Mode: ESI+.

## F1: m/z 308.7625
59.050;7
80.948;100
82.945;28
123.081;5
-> Likely inorganic or metal-containing ion. RT = 232 s

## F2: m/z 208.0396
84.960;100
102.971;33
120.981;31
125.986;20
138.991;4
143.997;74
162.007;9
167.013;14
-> Reads as calcium adduct ion (CaC7H10N3O2+). RT = 237 s

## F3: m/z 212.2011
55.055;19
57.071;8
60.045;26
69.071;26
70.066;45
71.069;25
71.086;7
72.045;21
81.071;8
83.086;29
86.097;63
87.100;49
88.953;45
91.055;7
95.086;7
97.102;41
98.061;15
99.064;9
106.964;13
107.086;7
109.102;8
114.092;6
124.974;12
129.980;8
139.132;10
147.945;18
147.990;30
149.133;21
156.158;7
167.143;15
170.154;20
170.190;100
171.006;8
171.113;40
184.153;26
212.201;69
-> Ion C13H26NO+, likely [M+H]+ of C13H25NO; structure open. RT = 239 s.
Candidates for C13H25NO [M+H]+, with the chance of each: N-undec-10-enylacetamide, C=CCCCCCCCCCNC(C)=O 0.42; something else 0.58
Fragment ions: 55.055 C4H7+; 57.071 C4H9+; 60.045 C2H6NO+; 69.071 C5H9+; 70.066 C4H8N+; 71.086 C5H11+; 72.045 C3H6NO+; 81.071 C6H9+; 83.086 C6H11+; 86.097 C5H12N+; 91.055 C7H7+; 95.086 C7H11+; 97.102 C7H13+; 98.061 C5H8NO+; 107.086 C8H11+; 109.102 C8H13+; 114.092 C6H12NO+ (C7H14 lost); 149.133 C11H17+ (C2H9NO lost); 167.143 C11H19O+ (C2H7N lost); 170.154 C10H20NO+ (C3H6 lost); 170.190 C11H24N+ (C2H2O lost); 212.201 C13H26NO+ precursor

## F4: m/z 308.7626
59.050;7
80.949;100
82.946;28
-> Likely inorganic or metal-containing ion. RT = 247 s

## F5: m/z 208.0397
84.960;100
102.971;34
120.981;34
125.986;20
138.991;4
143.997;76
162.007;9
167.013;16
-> Reads as calcium adduct ion (CaC7H10N3O2+). RT = 249 s

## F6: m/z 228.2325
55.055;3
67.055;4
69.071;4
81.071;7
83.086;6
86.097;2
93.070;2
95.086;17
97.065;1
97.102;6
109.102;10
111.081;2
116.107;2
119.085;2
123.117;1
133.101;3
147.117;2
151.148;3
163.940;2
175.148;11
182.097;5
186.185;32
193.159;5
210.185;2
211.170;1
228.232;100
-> Ion C14H30NO+, likely [M+H]+ of C14H29NO; structure open. RT = 249 s.
Fragment ions: 55.055 C4H7+; 67.055 C5H7+; 69.071 C5H9+; 81.071 C6H9+; 83.086 C6H11+; 86.097 C5H12N+; 93.070 C7H9+; 95.086 C7H11+; 97.065 C6H9O+; 97.102 C7H13+; 109.102 C8H13+; 111.081 C7H11O+; 116.107 C6H14NO+; 123.117 C9H15+; 151.148 C11H19+ (C3H11NO lost); 186.185 C11H24NO+ (C3H6 lost); 228.232 C14H30NO+ precursor

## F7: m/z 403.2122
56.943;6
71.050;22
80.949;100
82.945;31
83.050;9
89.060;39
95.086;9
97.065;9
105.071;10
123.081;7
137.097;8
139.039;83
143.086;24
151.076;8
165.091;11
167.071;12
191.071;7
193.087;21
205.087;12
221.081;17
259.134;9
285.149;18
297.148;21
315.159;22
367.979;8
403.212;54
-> Ion formula C23H31O6+; adduct and structure open. Likely class: Pyrans. RT = 268 s.
Fragment ions: 71.050 C4H7O+; 83.050 C5H7O+; 95.086 C7H11+; 97.065 C6H9O+; 105.071 C8H9+; 123.081 C8H11O+; 137.097 C9H13O+; 139.039 C7H7O3+; 143.086 C11H11+; 151.076 C9H11O2+; 165.091 C10H13O2+; 167.071 C9H11O3+; 191.071 C11H11O3+; 193.087 C11H13O3+; 205.087 C12H13O3+; 221.081 C12H13O4+; 259.134 C16H19O3+; 285.149 C18H21O3+; 315.159 C19H23O4+ (C4H8O2 lost); 403.212 C23H31O6+ precursor

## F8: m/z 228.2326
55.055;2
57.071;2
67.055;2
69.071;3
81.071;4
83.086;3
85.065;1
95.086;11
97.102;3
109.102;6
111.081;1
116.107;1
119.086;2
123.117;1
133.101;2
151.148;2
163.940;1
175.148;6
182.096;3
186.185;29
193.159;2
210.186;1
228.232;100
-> Ion C14H30NO+, likely [M+H]+ of C14H29NO; structure open. RT = 272 s.
Fragment ions: 55.055 C4H7+; 57.071 C4H9+; 67.055 C5H7+; 69.071 C5H9+; 81.071 C6H9+; 83.086 C6H11+; 85.065 C5H9O+; 95.086 C7H11+; 97.102 C7H13+; 109.102 C8H13+; 111.081 C7H11O+; 116.107 C6H14NO+; 123.117 C9H15+; 151.148 C11H19+ (C3H11NO lost); 186.185 C11H24NO+ (C3H6 lost); 228.232 C14H30NO+ precursor

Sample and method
Instrument: Q Exactive
Study design: Mouse fecal samples from ApoE knockout mice were analysed by LC-MS/MS to validate novel bile acid conjugates annotated by the COSMIC workflow. Runs include synthetic bile acid standards, fecal samples and samples spiked with standards.
This injection: material: phenylalanine-conjugated bile acid standard; run type: standard
Project: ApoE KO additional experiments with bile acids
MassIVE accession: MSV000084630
